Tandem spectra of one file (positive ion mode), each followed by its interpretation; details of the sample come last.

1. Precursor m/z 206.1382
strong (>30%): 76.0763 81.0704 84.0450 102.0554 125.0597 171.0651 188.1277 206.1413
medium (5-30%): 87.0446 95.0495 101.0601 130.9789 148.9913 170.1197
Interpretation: Losses from the precursor: H2O to 188.1277. Small ions: 102.0554 C4H8NO2+, 101.0601 C5H9O2+, 87.0446 C4H7O2+, 76.0763 C3H10NO+. It comes off at 0.7 min.

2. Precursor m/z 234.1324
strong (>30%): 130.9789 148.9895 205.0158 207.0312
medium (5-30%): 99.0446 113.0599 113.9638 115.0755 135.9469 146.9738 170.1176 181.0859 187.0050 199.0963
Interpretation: Losses from the precursor: H2O + NH3 to 199.0963. Composition C10H20NO5+; not identified further. A better scan would help confirm this. Much of the strong signal is not assigned to this ion. It comes off at 0.7 min.

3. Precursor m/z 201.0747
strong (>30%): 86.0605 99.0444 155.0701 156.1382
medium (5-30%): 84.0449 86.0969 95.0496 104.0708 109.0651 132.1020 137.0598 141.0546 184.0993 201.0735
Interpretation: Losses from the precursor: CH2O2 to 155.0701, C2H4O2 to 141.0546, CH2O2 + H2O to 137.0598. Small ions: 141.0546 C7H9O3+, 109.0651 C7H9O+, 99.0444 C5H7O2+, 95.0496 C6H7O+, 84.0449 C4H6NO+. Commonly read as 84.0449 (glutamate or glutamine fragment), though other structures fit. It comes off at 0.7 min.

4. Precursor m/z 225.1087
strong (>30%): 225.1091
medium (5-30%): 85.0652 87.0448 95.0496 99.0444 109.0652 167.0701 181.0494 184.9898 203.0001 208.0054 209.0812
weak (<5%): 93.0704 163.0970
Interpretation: Fragment formulas: 163.0970 C7H15O4+, 109.0652 C7H9O+, 99.0444 C5H7O2+, 95.0496 C6H7O+, 87.0448 C4H7O2+, 85.0652 C5H9O+. Likely formula C10H18O4 ([M+Na]+, ion C10H18NaO4+). It comes off at 0.7 min.

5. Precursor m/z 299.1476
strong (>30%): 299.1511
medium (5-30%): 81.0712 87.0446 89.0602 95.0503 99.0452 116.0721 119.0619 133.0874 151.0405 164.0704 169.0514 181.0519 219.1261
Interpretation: Small ions: 89.0602 C4H9O2+, 87.0446 C4H7O2+. Commonly read as 89.0602 (polyethylene glycol unit), though other structures fit. It comes off at 0.7 min.

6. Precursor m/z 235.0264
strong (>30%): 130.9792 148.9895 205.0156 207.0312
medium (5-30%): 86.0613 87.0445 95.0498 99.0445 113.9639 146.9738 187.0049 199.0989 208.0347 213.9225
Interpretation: Likely iron adduct ion: FeC7H15O5+. Estimated probability 0.87. It comes off at 0.7 min.

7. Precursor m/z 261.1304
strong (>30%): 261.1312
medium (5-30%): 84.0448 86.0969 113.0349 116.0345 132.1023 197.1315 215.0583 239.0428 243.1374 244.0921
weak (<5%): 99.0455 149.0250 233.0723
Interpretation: Unassigned. It comes off at 0.7 min.

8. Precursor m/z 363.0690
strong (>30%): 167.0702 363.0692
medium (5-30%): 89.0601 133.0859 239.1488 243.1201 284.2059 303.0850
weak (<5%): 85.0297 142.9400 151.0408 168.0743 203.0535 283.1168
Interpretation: Small ions: 89.0601 C4H9O2+. It comes off at 0.7 min.

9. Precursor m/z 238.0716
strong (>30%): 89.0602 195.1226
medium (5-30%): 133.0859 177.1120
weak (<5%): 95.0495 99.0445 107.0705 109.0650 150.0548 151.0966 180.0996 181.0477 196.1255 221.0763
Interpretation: Small ions: 89.0602 C4H9O2+. Commonly read as 89.0602 (polyethylene glycol unit), though other structures fit. It comes off at 0.7 min.

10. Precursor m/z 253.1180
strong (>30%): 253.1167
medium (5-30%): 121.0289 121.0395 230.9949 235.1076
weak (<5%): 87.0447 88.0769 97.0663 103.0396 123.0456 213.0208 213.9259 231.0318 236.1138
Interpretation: Losses from the precursor: H2O to 235.1076. Small ions: 103.0396 C4H7O3+, 87.0447 C4H7O2+. It comes off at 0.8 min.

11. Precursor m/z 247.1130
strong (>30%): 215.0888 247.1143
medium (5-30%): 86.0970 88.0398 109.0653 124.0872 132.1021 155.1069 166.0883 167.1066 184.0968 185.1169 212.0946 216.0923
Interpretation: Small ions: 155.1069 C9H15O2+, 132.1021 C6H14NO2+, 109.0653 C7H9O+, 88.0398 C3H6NO2+, 86.0970 C5H12N+. It comes off at 0.8 min.

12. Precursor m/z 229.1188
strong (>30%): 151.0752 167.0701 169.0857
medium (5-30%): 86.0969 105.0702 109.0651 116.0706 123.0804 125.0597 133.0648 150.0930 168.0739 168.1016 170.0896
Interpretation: Ion formula probably C10H17N2O4+. A better scan would help confirm this. Estimated probability 0.71. It comes off at 0.8 min.

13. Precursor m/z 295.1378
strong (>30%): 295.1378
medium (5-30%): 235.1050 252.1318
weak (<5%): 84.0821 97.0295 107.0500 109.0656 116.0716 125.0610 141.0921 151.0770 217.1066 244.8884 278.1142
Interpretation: Losses from the precursor: HNCO to 252.1318. Small ions: 109.0656 C7H9O+, 107.0500 C7H7O+. It comes off at 0.8 min.

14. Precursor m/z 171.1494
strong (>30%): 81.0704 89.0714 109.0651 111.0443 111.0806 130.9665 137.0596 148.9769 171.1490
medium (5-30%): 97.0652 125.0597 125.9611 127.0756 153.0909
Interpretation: Ion formula probably C9H19N2O+. A better scan would help confirm this. Much of the strong signal is not assigned to this ion. It comes off at 0.8 min.

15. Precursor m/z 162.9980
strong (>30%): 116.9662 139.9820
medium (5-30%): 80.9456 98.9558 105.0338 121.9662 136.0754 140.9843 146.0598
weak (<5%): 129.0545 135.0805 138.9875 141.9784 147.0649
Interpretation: Reads as inorganic or metal-containing ion. Estimated probability 0.80. It comes off at 0.8 min.

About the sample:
Listed for the study as a whole: Homo sapiens, environmental samples
Acquired on: Orbitrap (Q-Exactive)
Study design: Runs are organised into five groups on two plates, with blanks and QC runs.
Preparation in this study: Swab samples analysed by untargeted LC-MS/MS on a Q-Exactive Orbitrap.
Material: swab
MassIVE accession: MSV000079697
